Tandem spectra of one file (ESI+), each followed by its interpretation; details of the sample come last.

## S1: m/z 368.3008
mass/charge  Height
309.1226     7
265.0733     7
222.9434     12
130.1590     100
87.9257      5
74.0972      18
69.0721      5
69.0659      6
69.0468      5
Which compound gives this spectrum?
Fragments with one fitting formula: 130.1590 C8H20N+, 74.0972 C4H12N+. RT = 103 s

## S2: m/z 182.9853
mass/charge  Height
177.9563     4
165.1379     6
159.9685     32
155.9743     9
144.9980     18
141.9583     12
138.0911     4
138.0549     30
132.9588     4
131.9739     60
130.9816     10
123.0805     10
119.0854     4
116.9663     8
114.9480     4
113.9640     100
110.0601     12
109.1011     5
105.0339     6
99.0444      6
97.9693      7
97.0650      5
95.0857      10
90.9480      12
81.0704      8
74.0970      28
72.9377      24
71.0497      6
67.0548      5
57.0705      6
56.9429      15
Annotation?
Reads as inorganic or metal-containing ion. A better scan would help confirm this. Estimated probability 0.78. RT = 103 s

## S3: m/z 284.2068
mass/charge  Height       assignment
239.1491     38           C10H23O6+
177.1121     8
151.0964     6            C6H15O4+
133.0861     54           C6H13O3+
89.0603      100          C4H9O2+
Which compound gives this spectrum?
Tentatively 3,6,9,12,15-Pentaoxaheptadecan-1-ol, CCOCCOCCOCCOCCOCCO (C12H26O6, [M+NH4]+). Class: Organooxygen compounds. Estimated probability 0.55. RT = 104 s.
Structure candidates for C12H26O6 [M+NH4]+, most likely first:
- 3,6,9,12,15-Pentaoxaheptadecan-1-ol, CCOCCOCCOCCOCCOCCO 55%
- none of these 45%

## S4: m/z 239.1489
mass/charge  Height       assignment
196.9925     9
184.9925     17
158.9768     12
133.0860     20           C6H13O3+
89.0602      100          C4H9O2+
Identity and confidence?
Tentatively pentaethylene glycol, OCCOCCOCCOCCOCCO (C10H22O6, [M+H]+). Estimated probability 0.57. RT = 109 s.
Structure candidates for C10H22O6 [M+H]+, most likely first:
- pentaethylene glycol, OCCOCCOCCOCCOCCO 57%
- 2-[2-[1-[2-(2-hydroxyethoxy)ethoxy]ethoxy]ethoxy]ethanol, CC(OCCOCCO)OCCOCCO 3%
- none of these 40%

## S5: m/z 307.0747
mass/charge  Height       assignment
307.0745     23           precursor
227.1179     18           C14H15N2O+
226.1100     56           C14H14N2O+•
225.1023     25           C14H13N2O+
211.0865     6            C13H11N2O+
210.0915     5            C14H12NO+
209.1072     8            C14H13N2+
208.0757     5            C14H10NO+
197.1073     9            C13H13N2+
183.0917     100          C12H11N2+
182.0837     45           C12H10N2+•
Annotation?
C14H15N2O4S+; most likely C14H14N2O4S as [M+H]+. No structure assigned. Estimated probability 0.84. RT = 109 s

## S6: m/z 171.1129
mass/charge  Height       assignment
171.1128     31           precursor
126.0552     100          C6H8NO2+
100.0762     6            C5H10NO+
98.0605      23           C5H8NO+
89.0715      45           C3H9N2O+
83.0861      12           C6H11+
72.0450      46           C3H6NO+
55.0550      5            C4H7+
Which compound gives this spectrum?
C8H15N2O2+; most likely C8H14N2O2 as [M+H]+. No structure assigned. Estimated probability 0.85. RT = 109 s

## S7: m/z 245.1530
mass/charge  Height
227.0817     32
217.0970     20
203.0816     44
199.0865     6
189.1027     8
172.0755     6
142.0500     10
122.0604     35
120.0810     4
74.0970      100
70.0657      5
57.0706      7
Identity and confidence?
Fragments with one fitting formula: 74.0970 C4H12N+, 57.0706 C4H9+. RT = 110 s

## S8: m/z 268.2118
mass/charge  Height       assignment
248.7693     6
244.8862     22
234.9023     19
220.7708     6
220.7493     11
216.8911     16
185.9592     5
155.8875     6
74.0970      100          C4H12N+
57.0706      10           C4H9+
Which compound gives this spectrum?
Ion formula probably C12H30NO5+. Another ion of the same compound would help confirm this. Estimated probability 0.81. RT = 111 s

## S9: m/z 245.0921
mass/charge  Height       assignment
245.0921     100          precursor
227.0816     35           C13H11N2O2+
217.0972     20           C12H13N2O2+
203.0815     53           C11H11N2O2+
201.1026     2            C12H13N2O+
199.0866     6            C12H11N2O+
189.1022     10           C11H13N2O+
173.1076     4            C11H13N2+
172.0760     6            C11H10NO+
159.0920     4            C10H11N2+
142.0500     11           C6H8NO3+
138.0911     3
137.0711     2            C7H9N2O+
135.0558     3            C7H7N2O+
124.0392     3            C6H6NO2+
122.0603     38           C7H8NO+
120.0807     3            C8H10N+
110.0602     2            C6H8NO+
74.0970      39
57.0704      2
What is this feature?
C13H13N2O3+; most likely C13H12N2O3 as [M+H]+. No structure assigned. Estimated probability 0.83. RT = 111 s

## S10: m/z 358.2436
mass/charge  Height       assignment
313.1859     22           C13H29O8+
207.1219     8
195.1233     4            C8H19O5+
163.0971     7            C7H15O4+
151.0964     17           C6H15O4+
145.0861     25           C7H13O3+
133.0860     59           C6H13O3+
107.0706     10           C4H11O3+
101.0600     59           C5H9O2+
89.0602      100          C4H9O2+
87.0447      6            C4H7O2+
74.0970      14
59.0499      5            C3H7O+
57.0342      26           C3H5O+
What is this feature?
C15H36NO8+; most likely C15H32O8 as [M+NH4]+. No structure assigned. Estimated probability 0.83. RT = 112 s

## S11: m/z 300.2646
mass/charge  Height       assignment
227.1753     100          C12H23N2O2+
209.1648     19
114.0918     6            C6H12NO+
96.0812      10           C6H10N+
74.0970      16           C4H12N+
Annotation?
Ion formula probably C16H34N3O2+. Estimated probability 0.67. RT = 112 s

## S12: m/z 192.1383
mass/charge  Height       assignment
192.1381     39           precursor
174.1282     5            C12H16N+
134.0966     45           C9H12N+
107.0498     7            C7H7O+
99.0809      8            C6H11O+
94.0656      100          C6H8N+
86.0970      5            C5H12N+
86.0607      4            C4H8NO+
Identity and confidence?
C12H18NO+; most likely C12H17NO as [M+H]+. No structure assigned. A better scan would help confirm this. Estimated probability 0.77. RT = 113 s

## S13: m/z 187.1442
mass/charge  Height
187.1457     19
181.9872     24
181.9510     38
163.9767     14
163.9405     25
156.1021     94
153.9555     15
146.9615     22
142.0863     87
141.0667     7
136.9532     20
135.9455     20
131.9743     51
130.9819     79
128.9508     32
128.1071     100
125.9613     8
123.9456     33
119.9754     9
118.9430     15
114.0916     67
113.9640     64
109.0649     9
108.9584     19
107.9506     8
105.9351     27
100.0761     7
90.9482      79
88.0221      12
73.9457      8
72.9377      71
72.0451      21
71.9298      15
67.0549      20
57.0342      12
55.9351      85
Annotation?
C9H19N2O2+; most likely C9H18N2O2 as [M+H]+. No structure assigned. Much of the strong signal is not assigned to this ion. RT = 113 s

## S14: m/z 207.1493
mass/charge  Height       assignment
207.1496     93           precursor
196.9041     6
184.9706     5
155.9772     12
149.1072     9            C9H13N2+
137.1073     100          C8H13N2+
136.0399     5
132.9617     8
119.0855     4            C9H11+
116.9664     6
109.0764     17           C6H9N2+
108.0817     4            C7H10N+
103.0761     4
101.0602     6
95.0611      6            C5H7N2+
95.0496      4            C6H7O+
89.0603      11
87.0448      12
86.0970      9            C5H12N+
79.8922      4
77.1072      4
71.0498      13           C4H7O+
69.0705      4            C5H9+
59.0499      13           C3H7O+
58.0658      23           C3H8N+
Which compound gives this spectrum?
Ion formula probably C12H19N2O+. Estimated probability 0.84. RT = 118 s

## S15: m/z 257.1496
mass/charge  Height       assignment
257.1502     7            precursor
212.1281     100          C11H18NO3+
207.1127     7            C11H15N2O2+
183.1129     18           C9H15N2O2+
182.1051     5
180.1020     8            C10H14NO2+
155.1180     13           C8H15N2O+
154.0863     4            C8H12NO2+
153.1024     5            C8H13N2O+
140.0582     5
139.0504     7            C6H7N2O2+
138.0915     4            C8H12NO+
116.1072     17           C6H14NO+
110.0968     9            C7H12N+
99.0557      11           C4H7N2O+
97.0289      20           C5H5O2+
84.0813      11           C5H10N+
84.0449      4            C4H6NO+
75.0447      10           C3H7O2+
72.0814      6            C4H10N+
Identity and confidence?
C12H21N2O4+; most likely C12H20N2O4 as [M+H]+. No structure assigned. Estimated probability 0.85. RT = 118 s

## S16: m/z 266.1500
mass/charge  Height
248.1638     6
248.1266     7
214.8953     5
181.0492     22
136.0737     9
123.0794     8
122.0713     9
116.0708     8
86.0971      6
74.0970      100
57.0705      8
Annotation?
Formula candidates: C13H20N3O3+ (66% of fragment height). Top candidate: [M+H]+ of C13H19N3O3. Under C13H20N3O3+: assigned ions: 122.0713 C6H8N3+, 116.0708 C5H10NO2+, 86.0971 C5H12N+, 74.0970 C4H12N+, 57.0705 C4H9+. RT = 119 s

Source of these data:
Instrument: Q Exactive HF
Preparation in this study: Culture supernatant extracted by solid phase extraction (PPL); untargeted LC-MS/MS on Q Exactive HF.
Extract: solid phase extraction (PPL)
Material: culture supernatant
Data set: Iron Oxidizing Bacteria Exo-Metabolomics
Tags: Non-targeted Metabolomics, Iron Oxidizing Bacteria, Exo-Metabolome
Accession: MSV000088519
